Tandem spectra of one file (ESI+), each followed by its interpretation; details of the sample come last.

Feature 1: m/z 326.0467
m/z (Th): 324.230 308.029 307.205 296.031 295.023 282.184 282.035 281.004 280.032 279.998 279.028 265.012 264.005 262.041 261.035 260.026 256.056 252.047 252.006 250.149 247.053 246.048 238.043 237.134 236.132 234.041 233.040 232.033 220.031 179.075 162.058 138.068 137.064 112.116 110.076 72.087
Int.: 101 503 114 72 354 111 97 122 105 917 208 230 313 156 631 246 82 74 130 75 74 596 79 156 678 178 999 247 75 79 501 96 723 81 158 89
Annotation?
Reads as metal adduct ion. RT = 2.9 min

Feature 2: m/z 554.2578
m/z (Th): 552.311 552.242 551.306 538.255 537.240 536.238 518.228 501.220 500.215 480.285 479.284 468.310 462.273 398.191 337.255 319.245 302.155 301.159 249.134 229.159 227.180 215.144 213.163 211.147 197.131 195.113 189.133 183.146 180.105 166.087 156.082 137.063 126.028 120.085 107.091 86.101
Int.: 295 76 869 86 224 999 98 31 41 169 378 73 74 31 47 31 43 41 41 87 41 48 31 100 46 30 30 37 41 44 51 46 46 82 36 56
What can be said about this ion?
Ion formula probably C26H45KNO7S+. RT = 4.4 min

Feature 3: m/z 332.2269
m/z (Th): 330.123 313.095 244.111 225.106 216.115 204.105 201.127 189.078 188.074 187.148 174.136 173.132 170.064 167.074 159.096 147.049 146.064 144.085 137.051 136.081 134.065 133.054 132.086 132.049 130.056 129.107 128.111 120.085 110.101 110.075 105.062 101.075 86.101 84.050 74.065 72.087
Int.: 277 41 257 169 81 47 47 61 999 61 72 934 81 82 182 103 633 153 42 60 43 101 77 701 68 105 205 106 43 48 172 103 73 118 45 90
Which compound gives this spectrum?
Ion formula probably C20H30NO3+. This spectrum alone may not be enough to confirm it. Some main peaks are unassigned, so the spectrum may be mixed. RT = 3.1 min

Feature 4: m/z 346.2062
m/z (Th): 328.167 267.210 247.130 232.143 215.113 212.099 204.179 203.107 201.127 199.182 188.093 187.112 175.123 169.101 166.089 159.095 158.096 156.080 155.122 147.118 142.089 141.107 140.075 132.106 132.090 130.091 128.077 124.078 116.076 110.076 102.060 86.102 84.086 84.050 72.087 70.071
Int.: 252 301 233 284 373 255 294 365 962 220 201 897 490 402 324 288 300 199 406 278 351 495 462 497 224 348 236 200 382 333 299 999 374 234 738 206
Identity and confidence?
No confident match or formula. RT = 3.2 min

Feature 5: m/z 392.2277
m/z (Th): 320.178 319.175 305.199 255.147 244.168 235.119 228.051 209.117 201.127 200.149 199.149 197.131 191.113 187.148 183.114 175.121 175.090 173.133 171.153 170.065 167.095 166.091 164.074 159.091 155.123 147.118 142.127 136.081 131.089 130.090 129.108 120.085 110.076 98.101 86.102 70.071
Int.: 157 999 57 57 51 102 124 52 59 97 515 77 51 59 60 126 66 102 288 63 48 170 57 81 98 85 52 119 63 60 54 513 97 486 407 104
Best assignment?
Formula candidates: C22H34NO3S+ (score 0.14, explains 53%). RT = 3.6 min

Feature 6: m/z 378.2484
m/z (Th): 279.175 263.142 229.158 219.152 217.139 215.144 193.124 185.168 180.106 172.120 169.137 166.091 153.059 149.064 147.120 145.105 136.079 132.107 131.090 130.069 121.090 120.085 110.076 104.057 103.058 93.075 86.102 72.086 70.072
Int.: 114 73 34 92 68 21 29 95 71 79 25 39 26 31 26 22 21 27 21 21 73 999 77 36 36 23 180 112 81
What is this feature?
Formula candidates: C22H36NO2S+ (score 0.11, explains 42%). RT = 3.8 min

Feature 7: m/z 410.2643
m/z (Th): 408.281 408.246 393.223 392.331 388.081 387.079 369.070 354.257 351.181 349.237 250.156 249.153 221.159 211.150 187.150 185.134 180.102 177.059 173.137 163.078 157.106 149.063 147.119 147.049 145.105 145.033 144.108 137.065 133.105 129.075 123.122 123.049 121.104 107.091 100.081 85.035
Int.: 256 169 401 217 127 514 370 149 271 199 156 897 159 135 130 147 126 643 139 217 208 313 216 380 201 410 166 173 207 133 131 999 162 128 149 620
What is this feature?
No confident match or formula. RT = 4.4 min

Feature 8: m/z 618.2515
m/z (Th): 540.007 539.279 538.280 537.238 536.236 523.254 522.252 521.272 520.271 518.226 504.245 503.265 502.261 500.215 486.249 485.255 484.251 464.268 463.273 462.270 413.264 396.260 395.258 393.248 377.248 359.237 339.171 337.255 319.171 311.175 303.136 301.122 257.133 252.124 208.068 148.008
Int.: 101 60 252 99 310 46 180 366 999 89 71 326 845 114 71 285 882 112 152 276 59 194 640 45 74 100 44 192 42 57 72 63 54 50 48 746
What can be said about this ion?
Ion formula probably C26H46NNaO10PS+. RT = 4.2 min.
Candidates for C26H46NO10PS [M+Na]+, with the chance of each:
CC(CCC(=O)NCCS(=O)(=O)O)C1CCC2C3C(O)CC4CC(OP(=O)(O)O)CCC4(C)C3CC(O)C12C, p=0.15
none of these, p=0.85
Peaks:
m/z 539.279 C26H45NaO8P+

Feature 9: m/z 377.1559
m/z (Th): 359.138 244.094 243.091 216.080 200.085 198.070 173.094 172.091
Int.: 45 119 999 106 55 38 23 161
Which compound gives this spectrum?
Formula candidates: C15H25N2O9+ (score 0.11, explains 90%). RT = 3.3 min

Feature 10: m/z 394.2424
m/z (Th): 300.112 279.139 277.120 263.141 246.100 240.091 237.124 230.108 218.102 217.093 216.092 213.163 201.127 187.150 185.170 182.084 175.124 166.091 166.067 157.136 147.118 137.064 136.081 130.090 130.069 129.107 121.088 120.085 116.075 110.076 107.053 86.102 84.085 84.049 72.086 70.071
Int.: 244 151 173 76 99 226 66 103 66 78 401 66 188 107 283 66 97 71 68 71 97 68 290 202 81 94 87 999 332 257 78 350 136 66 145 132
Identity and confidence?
Unassigned. RT = 3.3 min

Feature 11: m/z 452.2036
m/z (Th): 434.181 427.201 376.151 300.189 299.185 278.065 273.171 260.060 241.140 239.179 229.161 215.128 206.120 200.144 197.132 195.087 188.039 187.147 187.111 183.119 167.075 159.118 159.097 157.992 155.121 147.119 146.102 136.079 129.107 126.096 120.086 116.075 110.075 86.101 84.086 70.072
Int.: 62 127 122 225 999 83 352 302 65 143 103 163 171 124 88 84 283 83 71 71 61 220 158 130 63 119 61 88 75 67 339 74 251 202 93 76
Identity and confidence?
Formula candidates: C25H30N3O3S+ (score 0.14, explains 82%). RT = 3.6 min

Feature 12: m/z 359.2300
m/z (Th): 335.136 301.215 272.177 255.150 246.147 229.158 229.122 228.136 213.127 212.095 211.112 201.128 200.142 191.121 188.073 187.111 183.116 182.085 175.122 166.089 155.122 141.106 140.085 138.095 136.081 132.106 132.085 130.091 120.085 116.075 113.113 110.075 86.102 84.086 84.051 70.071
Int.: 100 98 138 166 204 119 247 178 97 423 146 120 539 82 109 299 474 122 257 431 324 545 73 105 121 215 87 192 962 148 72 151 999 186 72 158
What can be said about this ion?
Ion formula probably C16H31N4O5+. This scan alone may not settle the call. RT = 3.4 min

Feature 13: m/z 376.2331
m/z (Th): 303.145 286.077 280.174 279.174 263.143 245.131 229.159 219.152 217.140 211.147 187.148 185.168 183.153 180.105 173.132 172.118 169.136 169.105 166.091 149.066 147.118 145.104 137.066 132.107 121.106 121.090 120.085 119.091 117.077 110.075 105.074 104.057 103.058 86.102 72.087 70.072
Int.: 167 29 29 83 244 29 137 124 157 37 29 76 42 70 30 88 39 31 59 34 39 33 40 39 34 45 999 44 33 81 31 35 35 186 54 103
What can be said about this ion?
Formula candidates: C22H34NO2S+ (score 0.11, explains 56%). RT = 3.8 min

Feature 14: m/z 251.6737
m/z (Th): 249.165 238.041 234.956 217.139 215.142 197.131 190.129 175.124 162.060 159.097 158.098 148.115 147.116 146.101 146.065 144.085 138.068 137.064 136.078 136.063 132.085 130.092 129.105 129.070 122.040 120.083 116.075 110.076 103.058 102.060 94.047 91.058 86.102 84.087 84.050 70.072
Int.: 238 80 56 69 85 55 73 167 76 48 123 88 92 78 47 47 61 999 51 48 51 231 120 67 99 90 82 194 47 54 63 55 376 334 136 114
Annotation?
Unassigned. RT = 3.0 min

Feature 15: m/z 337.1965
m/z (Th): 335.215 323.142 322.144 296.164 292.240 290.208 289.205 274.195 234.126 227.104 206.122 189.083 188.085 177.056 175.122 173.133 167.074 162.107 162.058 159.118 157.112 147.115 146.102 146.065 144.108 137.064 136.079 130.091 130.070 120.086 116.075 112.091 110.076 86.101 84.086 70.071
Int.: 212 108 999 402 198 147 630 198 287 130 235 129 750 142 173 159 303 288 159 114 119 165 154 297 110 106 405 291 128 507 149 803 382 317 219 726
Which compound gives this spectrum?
Likely calcium adduct ion: CaC14H35NO3S+. RT = 3.2 min

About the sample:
Organism: Mus musculus
MS platform: impact
Sample metadata: time: day 21 post-infection; material: feces; extract: 50% methanol; treatment: uninfected control; latitude and longitude as deposited: 32.84 N, 117.26 W; health: healthy; infection phase: post; method: LC-MS C18 positive ESI, maXis Impact
Repository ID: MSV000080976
